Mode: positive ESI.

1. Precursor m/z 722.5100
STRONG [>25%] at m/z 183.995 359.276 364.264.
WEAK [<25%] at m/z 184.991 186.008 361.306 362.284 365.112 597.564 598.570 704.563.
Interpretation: Best ion formula, uncertain: C41H73NO7P+. (p = 0.58). Retention time: 54.7 min.

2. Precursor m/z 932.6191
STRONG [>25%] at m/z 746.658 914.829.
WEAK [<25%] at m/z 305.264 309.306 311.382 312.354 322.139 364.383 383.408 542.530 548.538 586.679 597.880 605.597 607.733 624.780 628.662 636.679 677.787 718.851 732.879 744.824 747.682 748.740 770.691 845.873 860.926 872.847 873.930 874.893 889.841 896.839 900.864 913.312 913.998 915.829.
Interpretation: Peaks explained: 747.682 C48H91O5+, 605.597 C44H77+. Best ion formula, uncertain: C49H91NO13P+. (p = 0.58). Retention time: 54.3 min.

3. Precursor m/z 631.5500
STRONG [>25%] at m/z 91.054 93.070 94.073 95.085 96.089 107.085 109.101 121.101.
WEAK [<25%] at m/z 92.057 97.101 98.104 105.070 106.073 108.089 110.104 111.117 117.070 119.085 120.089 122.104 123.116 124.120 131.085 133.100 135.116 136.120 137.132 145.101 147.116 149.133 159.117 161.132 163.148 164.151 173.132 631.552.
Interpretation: Fragments with one fitting formula: 109.101 C8H13+, 95.085 C7H11+, 93.070 C7H9+. Formula: undetermined. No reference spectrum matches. Retention time: 53.1 min.

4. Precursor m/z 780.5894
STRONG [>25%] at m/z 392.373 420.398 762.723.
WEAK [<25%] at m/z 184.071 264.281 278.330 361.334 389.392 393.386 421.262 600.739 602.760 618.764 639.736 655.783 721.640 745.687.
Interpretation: Best ion formula, uncertain: C45H83NO7P+. (p = 0.56). Retention time: 62.8 min.

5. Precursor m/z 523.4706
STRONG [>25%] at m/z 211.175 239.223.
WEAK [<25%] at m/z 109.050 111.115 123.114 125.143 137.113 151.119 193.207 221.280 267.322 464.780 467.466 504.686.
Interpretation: Ion formula C33H63O4+; adduct and structure open. This scan alone may not settle the call. Retention time: 59.4 min.

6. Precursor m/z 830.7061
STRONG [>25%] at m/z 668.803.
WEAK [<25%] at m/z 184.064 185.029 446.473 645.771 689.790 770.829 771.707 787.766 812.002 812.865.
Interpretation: Best ion formula, uncertain: C47H97N3O6P+. This ion alone may not settle the call. Much of the strong signal is not assigned to this ion. Retention time: 63.0 min.

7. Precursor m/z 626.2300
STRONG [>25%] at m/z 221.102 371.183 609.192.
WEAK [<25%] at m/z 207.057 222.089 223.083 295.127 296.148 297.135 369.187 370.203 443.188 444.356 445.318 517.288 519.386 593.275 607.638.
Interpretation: Likely siloxane background ion. This scan alone may not settle the call. (p = 0.93). Retention time: 62.1 min.

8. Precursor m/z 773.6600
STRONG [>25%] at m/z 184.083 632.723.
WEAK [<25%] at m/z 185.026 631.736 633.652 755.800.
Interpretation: Best ion formula, uncertain: C44H89N2O8+. Much of the strong signal is not assigned to this ion. Retention time: 61.0 min.

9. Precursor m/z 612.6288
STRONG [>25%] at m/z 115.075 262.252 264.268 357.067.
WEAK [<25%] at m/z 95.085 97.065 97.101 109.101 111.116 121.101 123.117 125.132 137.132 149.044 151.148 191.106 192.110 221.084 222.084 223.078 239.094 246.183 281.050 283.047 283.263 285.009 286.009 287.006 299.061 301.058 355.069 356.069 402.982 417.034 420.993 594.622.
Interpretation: Ranked ion formulas (unconfirmed): C39H82NO3+ 0.57. Top candidate: [M+H]+ of C39H81NO3. Under C39H82NO3+: peaks explained: 264.268 C18H34N+, 262.252 C18H32N+, 115.075 C6H11O2+, 109.101 C8H13+. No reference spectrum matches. Retention time: 65.3 min.

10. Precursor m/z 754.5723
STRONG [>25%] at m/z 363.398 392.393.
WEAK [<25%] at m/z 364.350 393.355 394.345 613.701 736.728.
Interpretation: Ion formula C43H81NO7P+; adduct and structure open. This scan alone may not settle the call. Much of the strong signal is not assigned to this ion. Retention time: 60.8 min.

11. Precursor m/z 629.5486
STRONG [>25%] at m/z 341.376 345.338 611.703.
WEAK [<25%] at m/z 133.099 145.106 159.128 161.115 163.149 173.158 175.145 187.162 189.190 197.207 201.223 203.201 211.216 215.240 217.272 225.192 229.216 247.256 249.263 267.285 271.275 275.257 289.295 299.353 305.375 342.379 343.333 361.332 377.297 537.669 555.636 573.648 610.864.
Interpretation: Fragment formulas: 345.338 C21H45O3+, 343.333 C25H43+, 341.376 C23H49O+, 203.201 C12H27O2+, 201.223 C13H29O+, 163.149 C12H19+. Best ion formula, uncertain: C41H73O4+. (p = 0.69). Retention time: 59.1 min.

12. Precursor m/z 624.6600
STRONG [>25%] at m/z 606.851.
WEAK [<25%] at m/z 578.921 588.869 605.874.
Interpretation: Likely inorganic or metal-containing ion. This scan alone may not settle the call. (p = 0.78). Retention time: 64.6 min.

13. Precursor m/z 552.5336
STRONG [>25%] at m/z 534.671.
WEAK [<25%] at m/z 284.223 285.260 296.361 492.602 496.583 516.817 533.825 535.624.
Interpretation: Best ion formula, uncertain: C35H70NO3+. This scan alone may not settle the call. Retention time: 58.5 min.

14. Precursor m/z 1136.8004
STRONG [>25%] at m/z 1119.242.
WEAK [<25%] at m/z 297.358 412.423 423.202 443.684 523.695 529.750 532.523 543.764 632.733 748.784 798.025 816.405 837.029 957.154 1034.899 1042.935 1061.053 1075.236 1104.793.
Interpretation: Best ion formula, uncertain: C60H114NO18+. This ion alone may not settle the call. Much of the strong signal is not assigned to this ion. Retention time: 62.1 min.

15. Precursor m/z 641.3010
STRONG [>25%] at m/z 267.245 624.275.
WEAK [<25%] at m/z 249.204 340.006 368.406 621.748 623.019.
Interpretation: Losses from the precursor: NH3 to 624.275. Ranked ion formulas (unconfirmed): C29H45N4O12+ 0.15; C32H46N2NaO10+ 0.13. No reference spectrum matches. Retention time: 54.2 min.

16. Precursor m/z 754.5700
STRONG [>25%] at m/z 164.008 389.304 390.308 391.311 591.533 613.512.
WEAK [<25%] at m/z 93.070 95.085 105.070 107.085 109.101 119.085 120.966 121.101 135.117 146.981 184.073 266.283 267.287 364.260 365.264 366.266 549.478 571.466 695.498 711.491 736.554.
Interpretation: Fragments with one fitting formula: 95.085 C7H11+. Ranked ion formulas (unconfirmed): C41H82NNaO7P+ 0.31. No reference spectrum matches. Retention time: 58.7 min.

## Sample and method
Organism: Homo sapiens
Acquired on: LTQ Orbitrap Velos
Material: primary lung fibroblasts
Time: 48 h
Method: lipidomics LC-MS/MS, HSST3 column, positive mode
Treatment: icMERS-CoV infection
Project: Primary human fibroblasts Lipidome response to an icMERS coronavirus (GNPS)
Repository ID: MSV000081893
